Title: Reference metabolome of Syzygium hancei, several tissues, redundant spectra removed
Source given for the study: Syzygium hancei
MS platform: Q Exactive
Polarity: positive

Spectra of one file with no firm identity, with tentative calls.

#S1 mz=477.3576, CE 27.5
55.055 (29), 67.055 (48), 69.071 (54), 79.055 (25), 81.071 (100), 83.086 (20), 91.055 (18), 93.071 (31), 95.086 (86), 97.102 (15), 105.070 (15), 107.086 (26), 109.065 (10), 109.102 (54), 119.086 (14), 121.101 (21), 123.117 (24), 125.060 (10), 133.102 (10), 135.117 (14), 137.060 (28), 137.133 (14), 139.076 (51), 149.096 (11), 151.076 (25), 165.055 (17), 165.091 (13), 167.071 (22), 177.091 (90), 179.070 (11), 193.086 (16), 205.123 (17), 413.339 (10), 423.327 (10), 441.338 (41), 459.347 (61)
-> C29H49O5+; most likely C29H48O5 as [M+H]+. No structure assigned. Confidence 0.76.
Peak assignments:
m/z 55.055 C4H7+
m/z 67.055 C5H7+
m/z 69.071 C5H9+
m/z 79.055 C6H7+
m/z 81.071 C6H9+
m/z 83.086 C6H11+
m/z 91.055 C7H7+
m/z 93.071 C7H9+
m/z 95.086 C7H11+
m/z 97.102 C7H13+
m/z 105.070 C8H9+
m/z 107.086 C8H11+
m/z 109.065 C7H9O+
m/z 109.102 C8H13+
m/z 119.086 C9H11+
m/z 121.101 C9H13+
m/z 123.117 C9H15+
m/z 125.060 C7H9O2+
m/z 133.102 C10H13+
m/z 135.117 C10H15+
m/z 137.060 C8H9O2+
m/z 137.133 C10H17+
m/z 139.076 C8H11O2+
m/z 149.096 C10H13O+
m/z 151.076 C9H11O2+
m/z 165.055 C9H9O3+
m/z 165.091 C10H13O2+
m/z 167.071 C9H11O3+
m/z 177.091 C11H13O2+
m/z 179.070 C10H11O3+
m/z 193.086 C11H13O3+
m/z 205.123 C13H17O2+
m/z 423.327 C29H43O2+ (3 H2O lost)
m/z 441.338 C29H45O3+ (2 H2O lost)
m/z 459.347 C29H47O4+ (H2O lost)
Possible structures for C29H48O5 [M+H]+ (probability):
CC1=C(C)C(=O)C(CCC(C)(O)CCCC(C)CCCC(C)CCCC(C)C(=O)O)=C(C)C1=O: 0.10
not listed: 0.90

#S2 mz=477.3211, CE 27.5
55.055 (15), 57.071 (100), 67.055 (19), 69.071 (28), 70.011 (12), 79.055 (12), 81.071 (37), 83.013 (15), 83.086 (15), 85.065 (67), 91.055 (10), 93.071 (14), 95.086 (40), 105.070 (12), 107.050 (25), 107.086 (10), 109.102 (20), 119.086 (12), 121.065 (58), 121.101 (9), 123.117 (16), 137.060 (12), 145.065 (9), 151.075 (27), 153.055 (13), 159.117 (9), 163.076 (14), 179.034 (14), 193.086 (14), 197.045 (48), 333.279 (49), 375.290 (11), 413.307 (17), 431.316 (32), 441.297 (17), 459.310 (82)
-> Tentative composition C28H45O6+. Confidence 0.87.
Peak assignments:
m/z 55.055 C4H7+
m/z 57.071 C4H9+
m/z 67.055 C5H7+
m/z 69.071 C5H9+
m/z 79.055 C6H7+
m/z 81.071 C6H9+
m/z 83.013 C4H3O2+
m/z 83.086 C6H11+
m/z 85.065 C5H9O+
m/z 91.055 C7H7+
m/z 93.071 C7H9+
m/z 95.086 C7H11+
m/z 105.070 C8H9+
m/z 107.050 C7H7O+
m/z 107.086 C8H11+
m/z 109.102 C8H13+
m/z 119.086 C9H11+
m/z 121.065 C8H9O+
m/z 121.101 C9H13+
m/z 123.117 C9H15+
m/z 137.060 C8H9O2+
m/z 145.065 C10H9O+
m/z 151.075 C9H11O2+
m/z 153.055 C8H9O3+
m/z 159.117 C12H15+
m/z 163.076 C10H11O2+
m/z 179.034 C9H7O4+
m/z 193.086 C11H13O3+
m/z 197.045 C9H9O5+
m/z 333.279 C22H37O2+
m/z 375.290 C24H39O3+
m/z 413.307 C27H41O3+ (CH2O2 + H2O lost)
m/z 431.316 C27H43O4+ (CH2O2 lost)
m/z 459.310 C28H43O5+ (H2O lost)

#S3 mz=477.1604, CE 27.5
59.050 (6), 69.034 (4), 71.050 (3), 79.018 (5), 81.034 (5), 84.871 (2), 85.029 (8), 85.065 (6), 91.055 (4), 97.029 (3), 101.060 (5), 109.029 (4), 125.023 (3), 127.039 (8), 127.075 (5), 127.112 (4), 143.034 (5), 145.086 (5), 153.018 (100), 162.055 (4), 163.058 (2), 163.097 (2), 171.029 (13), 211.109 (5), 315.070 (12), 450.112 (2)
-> C20H29O13+; most likely C20H28O13 as [M+H]+. No structure assigned. Confidence 0.84.
Peak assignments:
m/z 59.050 C3H7O+
m/z 79.018 C5H3O+
m/z 81.034 C5H5O+
m/z 85.029 C4H5O2+
m/z 85.065 C5H9O+
m/z 101.060 C5H9O2+
m/z 109.029 C6H5O2+
m/z 127.039 C6H7O3+
m/z 127.075 C7H11O2+
m/z 143.034 C6H7O4+
m/z 145.086 C7H13O3+
m/z 153.018 C7H5O4+
m/z 171.029 C7H7O5+

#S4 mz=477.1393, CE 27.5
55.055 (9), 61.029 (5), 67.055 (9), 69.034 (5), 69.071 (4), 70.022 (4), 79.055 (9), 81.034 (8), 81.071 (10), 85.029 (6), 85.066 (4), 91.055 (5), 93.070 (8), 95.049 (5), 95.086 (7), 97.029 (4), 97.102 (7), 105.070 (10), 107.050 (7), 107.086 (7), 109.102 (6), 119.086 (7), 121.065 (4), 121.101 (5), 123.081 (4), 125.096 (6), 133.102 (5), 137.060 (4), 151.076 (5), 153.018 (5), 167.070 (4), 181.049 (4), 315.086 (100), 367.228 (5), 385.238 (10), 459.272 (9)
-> C23H25O11+; most likely C23H24O11 as [M+H]+. No structure assigned. Confidence 0.83.
Peak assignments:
m/z 55.055 C4H7+
m/z 61.029 C2H5O2+
m/z 67.055 C5H7+
m/z 69.034 C4H5O+
m/z 69.071 C5H9+
m/z 79.055 C6H7+
m/z 81.034 C5H5O+
m/z 81.071 C6H9+
m/z 85.029 C4H5O2+
m/z 91.055 C7H7+
m/z 93.070 C7H9+
m/z 95.049 C6H7O+
m/z 95.086 C7H11+
m/z 97.029 C5H5O2+
m/z 97.102 C7H13+
m/z 105.070 C8H9+
m/z 107.050 C7H7O+
m/z 107.086 C8H11+
m/z 109.102 C8H13+
m/z 119.086 C9H11+
m/z 121.065 C8H9O+
m/z 121.101 C9H13+
m/z 125.096 C8H13O+
m/z 133.102 C10H13+
m/z 151.076 C9H11O2+
m/z 153.018 C7H5O4+
m/z 167.070 C9H11O3+
m/z 181.049 C9H9O4+
m/z 315.086 C17H15O6+

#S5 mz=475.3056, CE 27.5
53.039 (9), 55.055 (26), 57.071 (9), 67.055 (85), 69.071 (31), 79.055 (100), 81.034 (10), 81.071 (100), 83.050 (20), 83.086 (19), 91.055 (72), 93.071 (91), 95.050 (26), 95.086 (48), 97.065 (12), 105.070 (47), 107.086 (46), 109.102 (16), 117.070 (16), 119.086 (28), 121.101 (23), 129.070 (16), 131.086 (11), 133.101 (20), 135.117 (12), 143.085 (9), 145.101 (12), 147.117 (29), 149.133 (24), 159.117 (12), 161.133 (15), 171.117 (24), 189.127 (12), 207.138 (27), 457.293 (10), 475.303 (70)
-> Low-mass fragments fit 171.117 C13H15+, 161.133 C12H17+, 159.117 C12H15+, 149.133 C11H17+, 147.117 C11H15+, 145.101 C11H13+, 135.117 C10H15+, 133.101 C10H13+, 131.086 C10H11+, 129.070 C10H9+, 121.101 C9H13+, 119.086 C9H11+, 117.070 C9H9+, 109.102 C8H13+, 107.086 C8H11+, 105.070 C8H9+, 97.065 C6H9O+, 95.086 C7H11+, 95.050 C6H7O+, 93.071 C7H9+, 91.055 C7H7+, 81.034 C5H5O+. Commonly read as 91.055 (benzyl or tropylium), though other structures fit.

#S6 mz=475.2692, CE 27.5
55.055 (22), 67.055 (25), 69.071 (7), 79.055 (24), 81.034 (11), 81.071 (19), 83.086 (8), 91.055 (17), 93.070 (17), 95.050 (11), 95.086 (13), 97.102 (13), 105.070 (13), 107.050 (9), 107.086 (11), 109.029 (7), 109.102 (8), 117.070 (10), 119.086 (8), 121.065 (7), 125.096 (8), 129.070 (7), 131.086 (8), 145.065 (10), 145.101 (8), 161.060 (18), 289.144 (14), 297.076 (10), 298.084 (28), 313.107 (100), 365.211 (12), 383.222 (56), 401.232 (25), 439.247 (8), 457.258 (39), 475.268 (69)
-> Ion formula C27H39O7+; adduct and structure open. Confidence 0.97.
Peak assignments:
m/z 55.055 C4H7+
m/z 67.055 C5H7+
m/z 69.071 C5H9+
m/z 79.055 C6H7+
m/z 81.034 C5H5O+
m/z 81.071 C6H9+
m/z 83.086 C6H11+
m/z 91.055 C7H7+
m/z 93.070 C7H9+
m/z 95.050 C6H7O+
m/z 95.086 C7H11+
m/z 97.102 C7H13+
m/z 105.070 C8H9+
m/z 107.050 C7H7O+
m/z 107.086 C8H11+
m/z 109.029 C6H5O2+
m/z 109.102 C8H13+
m/z 117.070 C9H9+
m/z 119.086 C9H11+
m/z 121.065 C8H9O+
m/z 125.096 C8H13O+
m/z 129.070 C10H9+
m/z 131.086 C10H11+
m/z 145.065 C10H9O+
m/z 145.101 C11H13+
m/z 161.060 C10H9O2+
m/z 289.144 C17H21O4+
m/z 365.211 C24H29O3+
m/z 383.222 C24H31O4+ (C3H8O3 lost)
m/z 401.232 C24H33O5+ (C3H6O2 lost)
m/z 475.268 C27H39O7+ precursor

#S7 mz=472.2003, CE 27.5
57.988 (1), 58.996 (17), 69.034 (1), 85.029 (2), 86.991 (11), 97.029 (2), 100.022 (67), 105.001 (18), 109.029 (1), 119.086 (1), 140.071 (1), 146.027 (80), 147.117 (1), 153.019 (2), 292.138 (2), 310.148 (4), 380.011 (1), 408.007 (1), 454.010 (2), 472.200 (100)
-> Ranked ion formulas (unconfirmed): C22H34NO8S+ (score 0.35, explains 69%).

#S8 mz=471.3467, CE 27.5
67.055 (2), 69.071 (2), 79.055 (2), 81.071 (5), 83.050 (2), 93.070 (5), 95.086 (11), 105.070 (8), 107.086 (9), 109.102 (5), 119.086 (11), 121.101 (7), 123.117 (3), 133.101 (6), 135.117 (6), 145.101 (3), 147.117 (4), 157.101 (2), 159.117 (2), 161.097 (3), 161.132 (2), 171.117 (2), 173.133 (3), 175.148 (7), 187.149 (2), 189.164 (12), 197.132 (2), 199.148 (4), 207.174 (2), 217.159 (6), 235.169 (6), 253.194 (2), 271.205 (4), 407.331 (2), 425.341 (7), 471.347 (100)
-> [M+H]+ of C30H46O4, probably enoxolone, CC1(C(=O)O)CCC2(C)CCC3(C)C(=CC(=O)C4C5(C)CCC(O)C(C)(C)C5CCC43C)C2C1. Class: Prenol lipids. Confidence 0.85.
Peak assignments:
m/z 67.055 C5H7+
m/z 69.071 C5H9+
m/z 79.055 C6H7+
m/z 81.071 C6H9+
m/z 83.050 C5H7O+
m/z 93.070 C7H9+
m/z 95.086 C7H11+
m/z 105.070 C8H9+
m/z 107.086 C8H11+
m/z 109.102 C8H13+
m/z 119.086 C9H11+
m/z 121.101 C9H13+
m/z 123.117 C9H15+
m/z 133.101 C10H13+
m/z 135.117 C10H15+
m/z 145.101 C11H13+
m/z 147.117 C11H15+
m/z 157.101 C12H13+
m/z 159.117 C12H15+
m/z 161.097 C11H13O+
m/z 161.132 C12H17+
m/z 171.117 C13H15+
m/z 173.133 C13H17+
m/z 175.148 C13H19+
m/z 187.149 C14H19+
m/z 189.164 C14H21+
m/z 197.132 C15H17+
m/z 199.148 C15H19+
m/z 207.174 C14H23O+
m/z 217.159 C15H21O+
m/z 235.169 C15H23O2+
m/z 407.331 C29H43O+ (CH2O2 + H2O lost)
m/z 425.341 C29H45O2+ (CH2O2 lost)
m/z 471.347 C30H47O4+ precursor
Possible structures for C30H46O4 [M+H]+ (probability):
enoxolone, CC1(C(=O)O)CCC2(C)CCC3(C)C(=CC(=O)C4C5(C)CCC(O)C(C)(C)C5CCC43C)C2C1: 0.85
not listed: 0.15

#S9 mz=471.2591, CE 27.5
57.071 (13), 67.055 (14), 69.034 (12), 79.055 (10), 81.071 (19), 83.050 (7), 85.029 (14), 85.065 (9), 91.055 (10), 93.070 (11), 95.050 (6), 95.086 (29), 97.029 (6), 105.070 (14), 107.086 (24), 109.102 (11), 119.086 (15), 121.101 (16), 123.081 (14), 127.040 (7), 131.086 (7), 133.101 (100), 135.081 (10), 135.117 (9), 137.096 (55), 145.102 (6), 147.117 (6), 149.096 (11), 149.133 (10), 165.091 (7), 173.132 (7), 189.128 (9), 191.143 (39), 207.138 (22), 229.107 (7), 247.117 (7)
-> C24H39O9+; most likely C24H38O9 as [M+H]+. No structure assigned. Confidence 0.90.
Peak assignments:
m/z 57.071 C4H9+
m/z 67.055 C5H7+
m/z 69.034 C4H5O+
m/z 79.055 C6H7+
m/z 81.071 C6H9+
m/z 83.050 C5H7O+
m/z 85.029 C4H5O2+
m/z 85.065 C5H9O+
m/z 91.055 C7H7+
m/z 93.070 C7H9+
m/z 95.050 C6H7O+
m/z 95.086 C7H11+
m/z 97.029 C5H5O2+
m/z 105.070 C8H9+
m/z 107.086 C8H11+
m/z 109.102 C8H13+
m/z 119.086 C9H11+
m/z 121.101 C9H13+
m/z 123.081 C8H11O+
m/z 127.040 C6H7O3+
m/z 131.086 C10H11+
m/z 133.101 C10H13+
m/z 135.081 C9H11O+
m/z 135.117 C10H15+
m/z 137.096 C9H13O+
m/z 145.102 C11H13+
m/z 147.117 C11H15+
m/z 149.096 C10H13O+
m/z 149.133 C11H17+
m/z 165.091 C10H13O2+
m/z 173.132 C13H17+
m/z 189.128 C13H17O+
m/z 191.143 C13H19O+
m/z 207.138 C13H19O2+
m/z 229.107 C11H17O5+
m/z 247.117 C11H19O6+

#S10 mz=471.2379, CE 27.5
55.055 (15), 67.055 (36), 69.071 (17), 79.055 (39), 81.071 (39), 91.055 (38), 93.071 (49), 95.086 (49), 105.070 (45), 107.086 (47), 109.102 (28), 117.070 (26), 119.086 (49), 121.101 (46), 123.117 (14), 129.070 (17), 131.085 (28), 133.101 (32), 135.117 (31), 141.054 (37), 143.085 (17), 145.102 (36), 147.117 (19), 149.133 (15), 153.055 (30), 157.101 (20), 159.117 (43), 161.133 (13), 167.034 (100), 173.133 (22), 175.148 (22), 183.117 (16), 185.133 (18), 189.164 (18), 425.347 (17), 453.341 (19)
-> Tentative composition C27H35O7+. Confidence 0.84.
Peak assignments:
m/z 55.055 C4H7+
m/z 67.055 C5H7+
m/z 69.071 C5H9+
m/z 79.055 C6H7+
m/z 81.071 C6H9+
m/z 91.055 C7H7+
m/z 93.071 C7H9+
m/z 95.086 C7H11+
m/z 105.070 C8H9+
m/z 107.086 C8H11+
m/z 109.102 C8H13+
m/z 117.070 C9H9+
m/z 119.086 C9H11+
m/z 121.101 C9H13+
m/z 123.117 C9H15+
m/z 129.070 C10H9+
m/z 131.085 C10H11+
m/z 133.101 C10H13+
m/z 135.117 C10H15+
m/z 141.054 C7H9O3+
m/z 143.085 C11H11+
m/z 145.102 C11H13+
m/z 147.117 C11H15+
m/z 149.133 C11H17+
m/z 153.055 C8H9O3+
m/z 157.101 C12H13+
m/z 159.117 C12H15+
m/z 161.133 C12H17+
m/z 167.034 C8H7O4+
m/z 173.133 C13H17+
m/z 175.148 C13H19+
m/z 183.117 C14H15+
m/z 185.133 C14H17+
m/z 189.164 C14H21+

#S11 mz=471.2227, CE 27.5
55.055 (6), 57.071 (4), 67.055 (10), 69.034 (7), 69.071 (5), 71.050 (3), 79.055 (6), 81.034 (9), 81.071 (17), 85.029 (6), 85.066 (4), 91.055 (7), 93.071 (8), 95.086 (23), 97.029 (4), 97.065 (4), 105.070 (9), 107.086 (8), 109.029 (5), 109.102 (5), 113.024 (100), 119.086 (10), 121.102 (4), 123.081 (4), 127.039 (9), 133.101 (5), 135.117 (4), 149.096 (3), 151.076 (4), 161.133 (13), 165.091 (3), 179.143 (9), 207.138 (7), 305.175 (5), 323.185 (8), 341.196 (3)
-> C23H35O10+; most likely C23H34O10 as [M+H]+. No structure assigned. Confidence 0.84.
Peak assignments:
m/z 55.055 C4H7+
m/z 57.071 C4H9+
m/z 67.055 C5H7+
m/z 69.034 C4H5O+
m/z 69.071 C5H9+
m/z 79.055 C6H7+
m/z 81.034 C5H5O+
m/z 81.071 C6H9+
m/z 85.029 C4H5O2+
m/z 91.055 C7H7+
m/z 93.071 C7H9+
m/z 95.086 C7H11+
m/z 97.065 C6H9O+
m/z 105.070 C8H9+
m/z 107.086 C8H11+
m/z 109.029 C6H5O2+
m/z 109.102 C8H13+
m/z 113.024 C5H5O3+
m/z 119.086 C9H11+
m/z 121.102 C9H13+
m/z 123.081 C8H11O+
m/z 127.039 C6H7O3+
m/z 133.101 C10H13+
m/z 135.117 C10H15+
m/z 161.133 C12H17+
m/z 179.143 C12H19O+
m/z 207.138 C13H19O2+
m/z 305.175 C18H25O4+
m/z 323.185 C18H27O5+

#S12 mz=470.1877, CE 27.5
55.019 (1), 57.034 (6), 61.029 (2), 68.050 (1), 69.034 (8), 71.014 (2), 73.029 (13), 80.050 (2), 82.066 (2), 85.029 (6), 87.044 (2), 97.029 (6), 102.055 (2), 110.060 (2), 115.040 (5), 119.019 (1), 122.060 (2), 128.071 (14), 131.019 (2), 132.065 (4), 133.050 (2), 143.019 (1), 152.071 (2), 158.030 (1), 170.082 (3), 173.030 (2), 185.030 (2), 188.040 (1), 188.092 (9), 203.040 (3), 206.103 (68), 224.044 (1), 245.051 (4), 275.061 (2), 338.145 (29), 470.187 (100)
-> Neutral losses: C5H8O4 to 338.145. Low-mass fragments fit 132.065 C5H10NO3+, 128.071 C6H10NO2+, 115.040 C5H7O3+. Ranked ion formulas (unconfirmed): C18H32NO13+ (score 0.29, explains 68%).

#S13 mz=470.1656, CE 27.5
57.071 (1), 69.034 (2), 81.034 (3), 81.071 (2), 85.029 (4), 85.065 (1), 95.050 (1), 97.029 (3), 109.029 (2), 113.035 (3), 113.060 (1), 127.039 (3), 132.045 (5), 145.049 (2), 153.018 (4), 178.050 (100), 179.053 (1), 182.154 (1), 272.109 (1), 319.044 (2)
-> Tentative composition C21H28NO11+. Confidence 0.73.
Peak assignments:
m/z 85.029 C4H5O2+
m/z 132.045 C8H6NO+
m/z 178.050 C9H8NO3+

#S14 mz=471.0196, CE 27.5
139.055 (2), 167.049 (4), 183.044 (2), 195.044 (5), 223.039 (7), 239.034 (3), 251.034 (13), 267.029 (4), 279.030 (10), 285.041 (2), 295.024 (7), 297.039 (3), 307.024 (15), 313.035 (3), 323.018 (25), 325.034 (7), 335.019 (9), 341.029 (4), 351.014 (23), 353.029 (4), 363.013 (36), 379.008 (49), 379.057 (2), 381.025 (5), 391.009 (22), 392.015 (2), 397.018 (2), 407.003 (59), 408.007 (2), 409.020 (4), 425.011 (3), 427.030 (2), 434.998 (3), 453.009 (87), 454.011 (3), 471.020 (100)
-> C21H11O13+; most likely C21H10O13 as [M+H]+. No structure assigned. Confidence 0.82.
Peak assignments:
m/z 195.044 C13H7O2+
m/z 471.020 C21H11O13+ precursor
Possible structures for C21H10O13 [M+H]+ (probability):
Flavogallonic acid, O=C(O)c1cc(O)c(O)c(O)c1-c1c(O)c(O)c2oc(=O)c3cc(O)c(O)c4oc(=O)c1c2c43: 0.48
O=C(O)c1c(O)c(O)c(O)c(O)c1-c1cc2c(=O)oc3c(O)c(O)cc4c(=O)oc(c1O)c2c34 (in silico): 0.03
not listed: 0.49

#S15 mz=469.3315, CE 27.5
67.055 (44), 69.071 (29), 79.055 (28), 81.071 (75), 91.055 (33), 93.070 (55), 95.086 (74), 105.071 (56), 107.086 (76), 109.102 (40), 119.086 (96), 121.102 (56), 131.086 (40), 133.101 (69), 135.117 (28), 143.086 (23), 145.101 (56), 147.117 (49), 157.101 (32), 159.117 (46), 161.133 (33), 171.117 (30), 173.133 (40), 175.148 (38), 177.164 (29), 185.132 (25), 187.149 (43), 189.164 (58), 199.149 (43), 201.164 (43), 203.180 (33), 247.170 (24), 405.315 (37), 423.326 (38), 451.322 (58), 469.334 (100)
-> C30H45O4+; most likely C30H44O4 as [M+H]+. No structure assigned. Confidence 0.79.
Peak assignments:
m/z 67.055 C5H7+
m/z 69.071 C5H9+
m/z 79.055 C6H7+
m/z 81.071 C6H9+
m/z 91.055 C7H7+
m/z 93.070 C7H9+
m/z 95.086 C7H11+
m/z 105.071 C8H9+
m/z 107.086 C8H11+
m/z 109.102 C8H13+
m/z 119.086 C9H11+
m/z 121.102 C9H13+
m/z 131.086 C10H11+
m/z 133.101 C10H13+
m/z 135.117 C10H15+
m/z 143.086 C11H11+
m/z 145.101 C11H13+
m/z 147.117 C11H15+
m/z 157.101 C12H13+
m/z 159.117 C12H15+
m/z 161.133 C12H17+
m/z 171.117 C13H15+
m/z 173.133 C13H17+
m/z 175.148 C13H19+
m/z 177.164 C13H21+
m/z 185.132 C14H17+
m/z 187.149 C14H19+
m/z 189.164 C14H21+
m/z 199.149 C15H19+
m/z 201.164 C15H21+
m/z 203.180 C15H23+
m/z 247.170 C16H23O2+
m/z 405.315 C29H41O+ (CH2O2 + H2O lost)
m/z 423.326 C29H43O2+ (CH2O2 lost)
m/z 451.322 C30H43O3+ (H2O lost)
m/z 469.334 C30H45O4+ precursor
Possible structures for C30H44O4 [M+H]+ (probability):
CC1(C(=O)O)CCC2(C)CCC3(C)C(=C2C1)CC(=O)C1C2(C)CCC(=O)C(C)(C)C2CCC13C: 0.08
CC1(C)CCC23CCC4(C)C(CCC5C6(C)CC(=O)C(=O)C(C)(C)C6CCC54C)C2C1OC3=O: 0.03
not listed: 0.89

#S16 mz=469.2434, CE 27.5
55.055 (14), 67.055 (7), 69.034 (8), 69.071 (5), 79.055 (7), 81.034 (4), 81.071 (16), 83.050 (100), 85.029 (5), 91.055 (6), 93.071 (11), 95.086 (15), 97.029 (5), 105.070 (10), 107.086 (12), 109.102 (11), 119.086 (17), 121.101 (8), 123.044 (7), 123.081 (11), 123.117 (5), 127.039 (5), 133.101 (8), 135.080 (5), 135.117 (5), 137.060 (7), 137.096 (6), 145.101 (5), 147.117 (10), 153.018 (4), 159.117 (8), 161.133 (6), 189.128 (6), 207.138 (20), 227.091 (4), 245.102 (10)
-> C24H37O9+; most likely C24H36O9 as [M+H]+. No structure assigned. Confidence 0.81.
Peak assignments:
m/z 55.055 C4H7+
m/z 67.055 C5H7+
m/z 69.034 C4H5O+
m/z 69.071 C5H9+
m/z 79.055 C6H7+
m/z 81.034 C5H5O+
m/z 81.071 C6H9+
m/z 83.050 C5H7O+
m/z 85.029 C4H5O2+
m/z 91.055 C7H7+
m/z 93.071 C7H9+
m/z 95.086 C7H11+
m/z 97.029 C5H5O2+
m/z 105.070 C8H9+
m/z 107.086 C8H11+
m/z 109.102 C8H13+
m/z 119.086 C9H11+
m/z 121.101 C9H13+
m/z 123.044 C7H7O2+
m/z 123.081 C8H11O+
m/z 123.117 C9H15+
m/z 127.039 C6H7O3+
m/z 133.101 C10H13+
m/z 135.080 C9H11O+
m/z 135.117 C10H15+
m/z 137.060 C8H9O2+
m/z 137.096 C9H13O+
m/z 145.101 C11H13+
m/z 147.117 C11H15+
m/z 153.018 C7H5O4+
m/z 159.117 C12H15+
m/z 161.133 C12H17+
m/z 189.128 C13H17O+
m/z 207.138 C13H19O2+
m/z 227.091 C11H15O5+
m/z 245.102 C11H17O6+
